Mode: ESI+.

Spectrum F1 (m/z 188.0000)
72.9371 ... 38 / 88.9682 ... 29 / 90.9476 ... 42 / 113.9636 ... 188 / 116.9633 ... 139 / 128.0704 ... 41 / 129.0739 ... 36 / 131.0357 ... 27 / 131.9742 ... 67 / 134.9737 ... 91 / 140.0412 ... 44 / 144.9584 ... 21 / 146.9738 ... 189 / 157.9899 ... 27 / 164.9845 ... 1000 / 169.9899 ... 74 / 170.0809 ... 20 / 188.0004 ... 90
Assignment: Likely inorganic or metal-containing ion. RT 100 s.

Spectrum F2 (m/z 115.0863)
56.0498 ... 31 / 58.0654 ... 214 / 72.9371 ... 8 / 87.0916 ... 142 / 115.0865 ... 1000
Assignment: [M+H]+ of C5H10N2O; best candidate, uncertain: 1,3-Dimethyl-2-imidazolidinone, CN1CCN(C)C1=O. RT 102 s.
Fragment ions: 115.0865 precursor; 87.0916 C4H11N2+; 58.0654 C3H8N+; 56.0498 C3H6N+
Possible structures for C5H10N2O [M+H]+ (probability): 1,3-Dimethyl-2-imidazolidinone, CN1CCN(C)C1=O 0.68; 1-methylpiperazin-2-one, CN1CCNCC1=O 0.07; none of these 0.25

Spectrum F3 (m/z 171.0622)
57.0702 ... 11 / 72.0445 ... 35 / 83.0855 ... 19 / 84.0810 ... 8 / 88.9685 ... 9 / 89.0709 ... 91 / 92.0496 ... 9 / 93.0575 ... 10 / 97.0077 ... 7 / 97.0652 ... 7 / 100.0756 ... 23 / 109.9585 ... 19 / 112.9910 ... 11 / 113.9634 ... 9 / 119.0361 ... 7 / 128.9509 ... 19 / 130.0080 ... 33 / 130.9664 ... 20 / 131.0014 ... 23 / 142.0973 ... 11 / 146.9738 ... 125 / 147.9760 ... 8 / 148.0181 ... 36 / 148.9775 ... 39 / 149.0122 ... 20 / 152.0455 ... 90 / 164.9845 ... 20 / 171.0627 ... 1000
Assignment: The ion is C6H12NaO4+. This ion alone may not settle the call. RT 102 s.

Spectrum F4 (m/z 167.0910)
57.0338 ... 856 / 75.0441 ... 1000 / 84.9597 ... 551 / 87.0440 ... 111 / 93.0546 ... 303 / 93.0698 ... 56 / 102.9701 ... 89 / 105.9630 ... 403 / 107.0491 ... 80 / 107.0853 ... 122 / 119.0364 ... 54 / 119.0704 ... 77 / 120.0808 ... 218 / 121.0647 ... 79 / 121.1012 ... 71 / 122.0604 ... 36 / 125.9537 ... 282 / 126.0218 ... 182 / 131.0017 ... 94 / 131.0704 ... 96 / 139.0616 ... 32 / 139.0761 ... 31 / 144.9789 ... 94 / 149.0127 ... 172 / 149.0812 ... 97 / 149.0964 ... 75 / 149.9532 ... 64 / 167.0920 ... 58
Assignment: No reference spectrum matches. Formula: undetermined. Fragments with one fitting formula: 149.0812 C6H13O4+, 119.0704 C5H11O3+, 93.0546 C3H9O3+, 75.0441 C3H7O2+. RT 103 s.

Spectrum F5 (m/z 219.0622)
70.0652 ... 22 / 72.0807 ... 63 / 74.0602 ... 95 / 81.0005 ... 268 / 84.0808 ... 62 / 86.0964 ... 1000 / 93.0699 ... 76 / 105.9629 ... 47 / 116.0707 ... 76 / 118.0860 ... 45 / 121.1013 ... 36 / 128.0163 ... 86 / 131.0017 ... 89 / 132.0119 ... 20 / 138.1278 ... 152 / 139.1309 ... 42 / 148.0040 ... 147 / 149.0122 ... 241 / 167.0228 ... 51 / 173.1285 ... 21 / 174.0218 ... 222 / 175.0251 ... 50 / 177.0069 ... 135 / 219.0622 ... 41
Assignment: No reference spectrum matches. Formula: undetermined. Fragments with one fitting formula: 116.0707 C5H10NO2+, 93.0699 C7H9+, 86.0964 C5H12N+, 74.0602 C3H8NO+, 72.0807 C4H10N+. Possible markers: 86.0964 (leucine or isoleucine immonium). RT 104 s.

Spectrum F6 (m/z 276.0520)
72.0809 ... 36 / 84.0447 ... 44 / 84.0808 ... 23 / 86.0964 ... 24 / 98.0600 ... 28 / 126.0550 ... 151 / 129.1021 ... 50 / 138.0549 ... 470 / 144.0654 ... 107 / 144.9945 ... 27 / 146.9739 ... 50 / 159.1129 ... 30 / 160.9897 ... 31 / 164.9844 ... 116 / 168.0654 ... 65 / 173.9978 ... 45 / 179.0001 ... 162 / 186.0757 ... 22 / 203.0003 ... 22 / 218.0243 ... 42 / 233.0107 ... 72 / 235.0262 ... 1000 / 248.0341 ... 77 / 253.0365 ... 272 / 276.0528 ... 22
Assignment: Reads as iron adduct ion (FeC9H18NO5+). A better scan would help confirm this. RT 105 s.

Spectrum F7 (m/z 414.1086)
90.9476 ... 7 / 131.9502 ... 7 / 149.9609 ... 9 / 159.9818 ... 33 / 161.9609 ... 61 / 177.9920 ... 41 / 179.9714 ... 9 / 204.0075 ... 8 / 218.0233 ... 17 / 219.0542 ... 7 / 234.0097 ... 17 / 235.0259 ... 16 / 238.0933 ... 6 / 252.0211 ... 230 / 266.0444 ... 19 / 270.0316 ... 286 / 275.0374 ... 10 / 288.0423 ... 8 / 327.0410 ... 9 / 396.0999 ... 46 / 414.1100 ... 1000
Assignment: Reads as iron adduct ion (FeC15H31O7Cl+). RT 106 s.

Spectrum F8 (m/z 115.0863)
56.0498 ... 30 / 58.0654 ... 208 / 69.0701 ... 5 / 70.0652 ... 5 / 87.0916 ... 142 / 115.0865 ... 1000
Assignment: [M+H]+ of C5H10N2O; best candidate, uncertain: 1,3-Dimethyl-2-imidazolidinone, CN1CCN(C)C1=O. RT 107 s.
Fragment ions: 115.0865 precursor; 87.0916 C4H11N2+; 58.0654 C3H8N+; 56.0498 C3H6N+
Possible structures for C5H10N2O [M+H]+ (probability): 1,3-Dimethyl-2-imidazolidinone, CN1CCN(C)C1=O 0.68; 1-methylpiperazin-2-one, CN1CCNCC1=O 0.07; none of these 0.25

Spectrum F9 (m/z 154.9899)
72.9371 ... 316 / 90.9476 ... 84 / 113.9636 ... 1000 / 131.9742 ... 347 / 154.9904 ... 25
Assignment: Likely inorganic or metal-containing ion. RT 107 s.

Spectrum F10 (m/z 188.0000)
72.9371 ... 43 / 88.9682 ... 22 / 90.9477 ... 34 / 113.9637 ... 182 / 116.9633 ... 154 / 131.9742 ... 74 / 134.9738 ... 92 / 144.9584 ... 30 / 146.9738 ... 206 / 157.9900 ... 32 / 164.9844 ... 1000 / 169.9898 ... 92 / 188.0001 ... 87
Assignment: Likely inorganic or metal-containing ion. RT 109 s.

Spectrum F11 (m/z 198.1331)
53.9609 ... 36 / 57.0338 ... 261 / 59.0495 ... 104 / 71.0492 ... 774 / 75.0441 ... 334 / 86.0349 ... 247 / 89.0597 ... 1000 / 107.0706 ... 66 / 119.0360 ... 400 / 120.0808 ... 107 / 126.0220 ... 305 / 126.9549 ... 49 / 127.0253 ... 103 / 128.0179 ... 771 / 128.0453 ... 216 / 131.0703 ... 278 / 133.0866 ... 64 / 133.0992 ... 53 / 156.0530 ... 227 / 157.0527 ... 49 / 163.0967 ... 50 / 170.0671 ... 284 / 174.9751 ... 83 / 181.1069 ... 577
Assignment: C7H20NO5+; most likely C7H16O5 as [M+NH4]+. No structure assigned. A better scan would help confirm this. RT 109 s.
Fragment ions: 181.1069 C7H17O5+; 163.0967 C7H15O4+; 133.0866 C6H13O3+; 131.0703 C6H11O3+; 107.0706 C4H11O3+; 89.0597 C4H9O2+; 75.0441 C3H7O2+; 71.0492 C4H7O+; 59.0495 C3H7O+; 57.0338 C3H5O+
Possible structures for C7H16O5 [M+NH4]+ (probability): 3-(2-hydroxy-3-methoxypropoxy)propane-1,2-diol, COCC(O)COCC(O)CO 0.07; 3-[(2S)-3-hydroxy-2-methoxypropoxy]propane-1,2-diol, COC(CO)COCC(O)CO 0.05; none of these 0.88

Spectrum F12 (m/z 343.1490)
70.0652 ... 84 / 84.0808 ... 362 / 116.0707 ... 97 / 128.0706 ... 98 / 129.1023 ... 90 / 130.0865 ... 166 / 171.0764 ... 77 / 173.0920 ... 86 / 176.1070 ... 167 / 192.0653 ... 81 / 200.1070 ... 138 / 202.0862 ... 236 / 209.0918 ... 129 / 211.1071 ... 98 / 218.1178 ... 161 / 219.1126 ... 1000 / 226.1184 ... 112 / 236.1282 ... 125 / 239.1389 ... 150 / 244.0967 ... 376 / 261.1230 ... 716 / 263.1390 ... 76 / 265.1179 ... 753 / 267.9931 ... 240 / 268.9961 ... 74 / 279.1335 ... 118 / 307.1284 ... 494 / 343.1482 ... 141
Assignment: C15H23N2O7+; most likely C15H22N2O7 as [M+H]+. No structure assigned. Class: Carboxylic acids and derivatives. RT 109 s.
Fragment ions: 343.1482 precursor; 307.1284 C15H19N2O5+; 279.1335 C14H19N2O4+; 265.1179 C13H17N2O4+; 263.1390 C14H19N2O3+; 261.1230 C14H17N2O3+; 244.0967 C14H14NO3+; 239.1389 C12H19N2O3+; 236.1282 C13H18NO3+; 219.1126 C12H15N2O2+; 218.1178 C13H16NO2+; 211.1071 C10H15N2O3+; 209.0918 C10H13N2O3+; 202.0862 C12H12NO2+; 200.1070 C13H14NO+; 192.0653 C10H10NO3+; 176.1070 C11H14NO+; 173.0920 C7H13N2O3+; 171.0764 C7H11N2O3+; 130.0865 C6H12NO2+; 129.1023 C6H13N2O+; 128.0706 C6H10NO2+; 116.0707 C5H10NO2+; 84.0808 C5H10N+; 70.0652 C4H8N+

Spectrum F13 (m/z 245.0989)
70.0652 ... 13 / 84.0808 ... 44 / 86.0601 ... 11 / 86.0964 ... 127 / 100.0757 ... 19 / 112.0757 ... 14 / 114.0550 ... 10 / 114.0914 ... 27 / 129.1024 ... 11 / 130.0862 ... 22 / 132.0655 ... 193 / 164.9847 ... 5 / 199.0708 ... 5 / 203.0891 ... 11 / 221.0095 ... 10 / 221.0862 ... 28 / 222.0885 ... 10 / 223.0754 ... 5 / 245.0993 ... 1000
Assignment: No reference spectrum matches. Formula: undetermined. Fragments with one fitting formula: 86.0964 C5H12N+. Possible markers: 86.0964 (leucine or isoleucine immonium). RT 110 s.

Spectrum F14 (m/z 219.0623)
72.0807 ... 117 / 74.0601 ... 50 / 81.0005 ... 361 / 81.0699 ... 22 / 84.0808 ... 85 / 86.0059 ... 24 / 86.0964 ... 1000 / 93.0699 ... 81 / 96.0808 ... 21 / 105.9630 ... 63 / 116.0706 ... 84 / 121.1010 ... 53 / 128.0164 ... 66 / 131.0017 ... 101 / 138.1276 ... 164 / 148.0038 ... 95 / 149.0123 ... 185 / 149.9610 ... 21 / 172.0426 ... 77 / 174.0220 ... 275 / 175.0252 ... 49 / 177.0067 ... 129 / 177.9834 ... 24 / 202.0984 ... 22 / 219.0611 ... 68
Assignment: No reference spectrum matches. Formula: undetermined. Fragments with one fitting formula: 116.0706 C5H10NO2+, 93.0699 C7H9+, 86.0964 C5H12N+, 84.0808 C5H10N+, 74.0601 C3H8NO+, 72.0807 C4H10N+. Possible markers: 86.0964 (leucine or isoleucine immonium). RT 110 s.

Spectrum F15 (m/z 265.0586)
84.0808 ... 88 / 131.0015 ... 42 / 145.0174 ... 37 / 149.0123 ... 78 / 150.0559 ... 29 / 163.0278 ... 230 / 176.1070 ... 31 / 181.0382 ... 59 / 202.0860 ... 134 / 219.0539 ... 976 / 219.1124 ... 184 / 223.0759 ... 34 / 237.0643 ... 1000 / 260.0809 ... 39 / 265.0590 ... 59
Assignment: Likely metal adduct ion. RT 111 s.

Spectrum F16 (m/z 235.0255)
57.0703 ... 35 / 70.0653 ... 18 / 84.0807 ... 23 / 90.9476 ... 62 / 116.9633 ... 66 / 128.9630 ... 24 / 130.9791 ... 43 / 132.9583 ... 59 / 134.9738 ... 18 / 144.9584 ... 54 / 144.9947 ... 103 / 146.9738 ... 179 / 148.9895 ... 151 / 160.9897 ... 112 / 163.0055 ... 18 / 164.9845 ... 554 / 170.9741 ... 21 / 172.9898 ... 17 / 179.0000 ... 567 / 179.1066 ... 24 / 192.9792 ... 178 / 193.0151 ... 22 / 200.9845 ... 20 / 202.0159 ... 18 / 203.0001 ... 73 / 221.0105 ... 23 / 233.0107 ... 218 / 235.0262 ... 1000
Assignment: Reads as iron adduct ion (FeC7H15O5+). RT 112 s.

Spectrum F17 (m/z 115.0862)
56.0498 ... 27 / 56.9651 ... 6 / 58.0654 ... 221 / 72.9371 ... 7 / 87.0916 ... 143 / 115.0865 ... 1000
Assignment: [M+H]+ of C5H10N2O; best candidate, uncertain: 1,3-Dimethyl-2-imidazolidinone, CN1CCN(C)C1=O. RT 113 s.
Fragment ions: 115.0865 precursor; 87.0916 C4H11N2+; 58.0654 C3H8N+; 56.0498 C3H6N+
Possible structures for C5H10N2O [M+H]+ (probability): 1,3-Dimethyl-2-imidazolidinone, CN1CCN(C)C1=O 0.68; 1-methylpiperazin-2-one, CN1CCNCC1=O 0.07; none of these 0.25

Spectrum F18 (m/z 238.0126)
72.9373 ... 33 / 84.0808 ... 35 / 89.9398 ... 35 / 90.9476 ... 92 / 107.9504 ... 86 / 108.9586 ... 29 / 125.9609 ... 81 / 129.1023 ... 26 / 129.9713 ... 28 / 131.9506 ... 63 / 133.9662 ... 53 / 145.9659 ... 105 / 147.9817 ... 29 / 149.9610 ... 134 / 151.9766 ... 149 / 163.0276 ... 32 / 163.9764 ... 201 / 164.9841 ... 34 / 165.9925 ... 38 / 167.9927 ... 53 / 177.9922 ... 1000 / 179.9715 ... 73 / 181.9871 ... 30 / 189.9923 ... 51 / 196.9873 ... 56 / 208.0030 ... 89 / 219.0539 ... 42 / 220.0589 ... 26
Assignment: Likely inorganic or metal-containing ion. RT 113 s.

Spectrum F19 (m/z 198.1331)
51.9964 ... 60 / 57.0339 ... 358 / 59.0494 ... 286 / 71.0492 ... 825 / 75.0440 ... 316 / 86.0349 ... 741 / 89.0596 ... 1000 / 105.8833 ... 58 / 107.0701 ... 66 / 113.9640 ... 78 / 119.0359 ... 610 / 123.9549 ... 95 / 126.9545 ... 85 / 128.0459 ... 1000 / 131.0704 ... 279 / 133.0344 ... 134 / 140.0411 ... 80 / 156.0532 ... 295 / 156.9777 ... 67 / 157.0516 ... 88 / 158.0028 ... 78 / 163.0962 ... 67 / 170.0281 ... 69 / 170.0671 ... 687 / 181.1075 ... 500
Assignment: C7H20NO5+; most likely C7H16O5 as [M+NH4]+. No structure assigned. A better scan would help confirm this. RT 115 s.
Fragment ions: 181.1075 C7H17O5+; 163.0962 C7H15O4+; 131.0704 C6H11O3+; 107.0701 C4H11O3+; 89.0596 C4H9O2+; 75.0440 C3H7O2+; 71.0492 C4H7O+; 59.0494 C3H7O+; 57.0339 C3H5O+
Possible structures for C7H16O5 [M+NH4]+ (probability): 3-(2-hydroxy-3-methoxypropoxy)propane-1,2-diol, COCC(O)COCC(O)CO 0.07; 3-[(2S)-3-hydroxy-2-methoxypropoxy]propane-1,2-diol, COC(CO)COCC(O)CO 0.05; none of these 0.88

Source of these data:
Organism: Panthera tigris
Instrument: Q Exactive
Method: LC-MS/MS, Q Exactive, DDA
Extract: 50% methanol
Material: feces
Data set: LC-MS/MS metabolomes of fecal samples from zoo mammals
